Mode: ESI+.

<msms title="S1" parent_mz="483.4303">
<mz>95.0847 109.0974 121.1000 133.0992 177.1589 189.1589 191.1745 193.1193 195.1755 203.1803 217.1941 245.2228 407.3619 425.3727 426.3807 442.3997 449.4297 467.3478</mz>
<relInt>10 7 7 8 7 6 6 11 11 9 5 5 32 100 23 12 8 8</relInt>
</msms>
Best ion formula, uncertain: C32H55N2O+. This scan alone may not settle the call. Much of the strong signal is not assigned to this ion. RT 17.3 min.

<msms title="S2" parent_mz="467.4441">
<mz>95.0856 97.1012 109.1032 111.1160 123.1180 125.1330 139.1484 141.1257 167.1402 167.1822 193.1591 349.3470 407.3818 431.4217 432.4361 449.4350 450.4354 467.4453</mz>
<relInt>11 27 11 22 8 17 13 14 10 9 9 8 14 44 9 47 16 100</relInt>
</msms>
Assigned ions: 449.4350 C30H57O2+, 139.1484 C10H19+, 125.1330 C9H17+, 111.1160 C8H15+, 97.1012 C7H13+, 95.0856 C7H11+. Best ion formula, uncertain: C30H59O3+. RT 17.4 min.

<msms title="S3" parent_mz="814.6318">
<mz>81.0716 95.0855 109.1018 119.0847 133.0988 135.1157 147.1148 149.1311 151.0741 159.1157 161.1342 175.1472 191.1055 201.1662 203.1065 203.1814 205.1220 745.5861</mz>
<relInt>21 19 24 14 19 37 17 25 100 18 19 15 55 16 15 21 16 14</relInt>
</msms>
Low-mass fragments fit 119.0847 C9H11+, 95.0855 C7H11+. RT 17.5 min.

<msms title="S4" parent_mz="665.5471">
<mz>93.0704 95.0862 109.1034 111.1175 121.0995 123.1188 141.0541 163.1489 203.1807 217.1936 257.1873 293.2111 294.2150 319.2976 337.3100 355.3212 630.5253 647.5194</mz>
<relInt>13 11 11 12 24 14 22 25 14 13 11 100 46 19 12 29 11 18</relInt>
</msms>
Low-mass fragments fit 141.0541 C7H9O3+. RT 17.5 min.

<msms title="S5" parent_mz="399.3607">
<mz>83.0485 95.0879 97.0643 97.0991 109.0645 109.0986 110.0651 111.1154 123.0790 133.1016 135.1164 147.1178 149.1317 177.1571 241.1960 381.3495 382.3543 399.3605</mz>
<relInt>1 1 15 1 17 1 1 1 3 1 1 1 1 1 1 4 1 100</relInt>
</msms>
Assigned ions: 109.0645 C7H9O+, 97.0643 C6H9O+. Tentatively campest-4-en-3-one, CC(C)C(C)CCC(C)C1CCC2C3CCC4=CC(=O)CCC4(C)C3CCC12C (C28H46O, [M+H]+). Class: Steroids and steroid derivatives. RT 17.5 min.
Chance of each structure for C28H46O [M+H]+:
  0.59 campest-4-en-3-one, CC(C)C(C)CCC(C)C1CCC2C3CCC4=CC(=O)CCC4(C)C3CCC12C
  0.03 CCC(C)CCCC(C)C1CCC2C3CCC4=CC(=O)CCC4(C)C3CCC12C
  0.38 not listed

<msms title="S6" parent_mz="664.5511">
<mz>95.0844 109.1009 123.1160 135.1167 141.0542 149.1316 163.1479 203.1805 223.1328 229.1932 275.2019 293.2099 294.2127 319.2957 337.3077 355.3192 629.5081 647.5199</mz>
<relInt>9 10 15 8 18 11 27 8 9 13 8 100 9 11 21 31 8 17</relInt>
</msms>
C40H74NO6+; most likely C40H70O6 as [M+NH4]+. No structure assigned. RT 17.5 min.

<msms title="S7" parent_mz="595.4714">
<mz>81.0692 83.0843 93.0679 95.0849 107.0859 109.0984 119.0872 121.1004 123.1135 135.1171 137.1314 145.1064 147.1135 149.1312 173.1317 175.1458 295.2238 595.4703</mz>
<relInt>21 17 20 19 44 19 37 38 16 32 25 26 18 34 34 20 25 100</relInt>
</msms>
Fragment formulas: 173.1317 C13H17+, 137.1314 C10H17+, 107.0859 C8H11+, 81.0692 C6H9+. Ion formula C39H63O4+; adduct and structure open. RT 17.6 min.

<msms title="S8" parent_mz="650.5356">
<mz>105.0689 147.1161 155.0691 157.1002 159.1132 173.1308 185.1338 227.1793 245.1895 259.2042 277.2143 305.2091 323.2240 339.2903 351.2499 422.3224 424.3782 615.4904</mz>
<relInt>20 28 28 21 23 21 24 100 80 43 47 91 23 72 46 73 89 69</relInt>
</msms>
Best ion formula, uncertain: C39H72NO6+. RT 17.6 min.

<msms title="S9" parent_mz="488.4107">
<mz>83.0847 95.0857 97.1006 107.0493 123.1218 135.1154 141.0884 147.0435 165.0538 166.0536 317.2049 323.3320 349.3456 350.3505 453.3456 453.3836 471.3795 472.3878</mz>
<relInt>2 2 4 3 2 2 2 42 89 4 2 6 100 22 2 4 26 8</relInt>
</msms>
Best ion formula, uncertain: C31H54NO3+. This scan alone may not settle the call. RT 17.6 min.

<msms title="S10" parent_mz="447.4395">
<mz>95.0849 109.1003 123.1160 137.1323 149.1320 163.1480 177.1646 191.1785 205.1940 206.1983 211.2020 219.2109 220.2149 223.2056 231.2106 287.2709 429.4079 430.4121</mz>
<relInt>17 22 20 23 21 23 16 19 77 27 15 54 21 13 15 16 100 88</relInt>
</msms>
Neutral losses: NH3 to 430.4121. Low-mass fragments fit 163.1480 C12H19+, 137.1323 C10H17+, 109.1003 C8H13+. RT 17.7 min.

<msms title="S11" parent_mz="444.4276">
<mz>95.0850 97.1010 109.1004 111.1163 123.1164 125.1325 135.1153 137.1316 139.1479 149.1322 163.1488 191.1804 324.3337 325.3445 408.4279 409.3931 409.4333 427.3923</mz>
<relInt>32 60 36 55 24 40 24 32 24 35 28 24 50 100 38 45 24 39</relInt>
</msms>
Low-mass fragments fit 125.1325 C9H17+, 111.1163 C8H15+, 97.1010 C7H13+. RT 17.7 min.

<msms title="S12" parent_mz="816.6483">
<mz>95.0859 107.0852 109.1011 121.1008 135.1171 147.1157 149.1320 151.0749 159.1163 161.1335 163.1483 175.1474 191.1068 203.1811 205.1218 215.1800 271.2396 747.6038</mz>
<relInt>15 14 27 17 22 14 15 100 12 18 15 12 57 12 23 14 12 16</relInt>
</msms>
Low-mass fragments fit 163.1483 C12H19+, 109.1011 C8H13+, 95.0859 C7H11+. RT 17.7 min.

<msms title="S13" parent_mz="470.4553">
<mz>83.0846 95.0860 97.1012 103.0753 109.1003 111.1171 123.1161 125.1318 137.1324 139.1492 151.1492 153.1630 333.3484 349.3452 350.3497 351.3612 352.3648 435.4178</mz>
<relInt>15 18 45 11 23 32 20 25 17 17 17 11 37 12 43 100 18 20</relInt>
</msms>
C29H60NO3+; most likely C29H56O3 as [M+NH4]+. No structure assigned. RT 17.7 min.

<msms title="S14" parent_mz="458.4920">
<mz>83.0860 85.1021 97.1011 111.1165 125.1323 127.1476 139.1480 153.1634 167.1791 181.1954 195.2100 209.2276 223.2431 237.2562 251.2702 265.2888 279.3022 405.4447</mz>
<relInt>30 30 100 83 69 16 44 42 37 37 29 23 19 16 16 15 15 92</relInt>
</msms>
Best ion formula, uncertain: C29H64NO2+. RT 17.7 min.

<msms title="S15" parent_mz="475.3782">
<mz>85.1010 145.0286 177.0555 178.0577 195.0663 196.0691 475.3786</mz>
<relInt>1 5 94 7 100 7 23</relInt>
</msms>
Best ion formula, uncertain: C30H51O4+. Another ion of the same compound would help confirm this. RT 17.8 min.

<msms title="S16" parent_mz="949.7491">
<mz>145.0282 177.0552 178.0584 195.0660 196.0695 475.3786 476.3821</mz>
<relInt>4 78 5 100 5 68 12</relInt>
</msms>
C60H101O8+; most likely C30H50O4 as [2M+H]+. No structure assigned. Another ion of the same compound would help confirm this. RT 17.8 min.

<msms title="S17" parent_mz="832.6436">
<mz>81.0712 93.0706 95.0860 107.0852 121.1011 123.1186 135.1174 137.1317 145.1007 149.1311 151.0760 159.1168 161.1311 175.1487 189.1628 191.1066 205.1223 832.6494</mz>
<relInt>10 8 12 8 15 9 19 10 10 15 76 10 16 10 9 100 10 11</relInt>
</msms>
Low-mass fragments fit 159.1168 C12H15+, 145.1007 C11H13+, 137.1317 C10H17+. RT 17.8 min.

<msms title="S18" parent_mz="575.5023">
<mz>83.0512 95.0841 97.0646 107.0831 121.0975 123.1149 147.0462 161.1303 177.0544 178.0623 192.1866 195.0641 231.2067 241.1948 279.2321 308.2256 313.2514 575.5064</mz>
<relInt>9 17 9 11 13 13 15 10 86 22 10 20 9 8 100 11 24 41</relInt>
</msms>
Best ion formula, uncertain: C37H67O4+. This scan alone may not settle the call. RT 17.9 min.

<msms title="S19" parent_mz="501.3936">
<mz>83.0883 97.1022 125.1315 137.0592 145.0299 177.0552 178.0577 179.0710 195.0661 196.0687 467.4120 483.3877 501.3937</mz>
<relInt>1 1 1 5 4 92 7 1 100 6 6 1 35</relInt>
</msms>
Best ion formula, uncertain: C32H53O4+. Another ion of the same compound would help confirm this. RT 17.9 min.

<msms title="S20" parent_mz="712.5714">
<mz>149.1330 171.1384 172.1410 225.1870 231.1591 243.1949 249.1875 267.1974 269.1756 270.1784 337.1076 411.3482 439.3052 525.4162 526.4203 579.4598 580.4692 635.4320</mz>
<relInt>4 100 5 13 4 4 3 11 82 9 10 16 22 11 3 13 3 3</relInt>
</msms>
C41H78NO8+; most likely C41H74O8 as [M+NH4]+. No structure assigned. RT 17.9 min.

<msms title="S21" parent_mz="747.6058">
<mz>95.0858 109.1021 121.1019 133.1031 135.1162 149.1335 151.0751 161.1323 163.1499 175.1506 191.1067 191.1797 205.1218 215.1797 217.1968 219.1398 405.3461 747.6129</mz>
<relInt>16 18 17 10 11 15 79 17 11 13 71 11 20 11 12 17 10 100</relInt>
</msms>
Low-mass fragments fit 95.0858 C7H11+. RT 18.0 min.

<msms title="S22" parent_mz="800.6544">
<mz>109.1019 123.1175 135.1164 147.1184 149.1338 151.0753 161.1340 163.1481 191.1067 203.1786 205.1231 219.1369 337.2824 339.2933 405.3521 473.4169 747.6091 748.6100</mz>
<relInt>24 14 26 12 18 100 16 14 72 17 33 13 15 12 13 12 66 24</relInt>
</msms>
Peaks explained: 203.1786 C15H23+, 191.1067 C12H15O2+, 163.1481 C12H19+, 151.0753 C9H11O2+. C53H86NO4+; most likely C53H82O4 as [M+NH4]+. No structure assigned. RT 18.0 min.

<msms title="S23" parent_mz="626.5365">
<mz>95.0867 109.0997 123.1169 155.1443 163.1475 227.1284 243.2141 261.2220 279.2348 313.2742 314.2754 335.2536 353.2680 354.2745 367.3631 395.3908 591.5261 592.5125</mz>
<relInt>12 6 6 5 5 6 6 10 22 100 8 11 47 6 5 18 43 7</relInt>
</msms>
Assigned ions: 353.2680 C21H37O4+, 313.2742 C19H37O3+, 163.1475 C12H19+. Best ion formula, uncertain: C37H72NO6+. RT 18.1 min.

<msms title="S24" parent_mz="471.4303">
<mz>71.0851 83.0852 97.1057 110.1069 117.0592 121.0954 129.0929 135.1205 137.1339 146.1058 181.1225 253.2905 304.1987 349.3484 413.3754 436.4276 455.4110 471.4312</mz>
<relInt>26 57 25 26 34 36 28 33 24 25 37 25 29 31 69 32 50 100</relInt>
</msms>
Fragments: 413.3754 C29H49O+, 83.0852 C6H11+. Best ion formula, uncertain: C31H55N2O+. Much of the strong signal is not assigned to this ion. RT 18.1 min.

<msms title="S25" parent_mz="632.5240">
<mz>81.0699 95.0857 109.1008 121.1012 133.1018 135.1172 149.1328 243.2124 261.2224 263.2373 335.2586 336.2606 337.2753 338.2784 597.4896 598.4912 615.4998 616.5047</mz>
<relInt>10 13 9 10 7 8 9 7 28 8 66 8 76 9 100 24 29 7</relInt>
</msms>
Fragment formulas: 335.2586 C21H35O3+, 95.0857 C7H11+, 81.0699 C6H9+. Ion formula C39H70NO5+; adduct and structure open. RT 18.1 min.

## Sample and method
Source: Euphorbia hirta
Acquired on: Maxis II q-TOF
Preparation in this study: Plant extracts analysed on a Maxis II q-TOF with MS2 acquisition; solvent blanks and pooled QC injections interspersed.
Project: Various plant parts
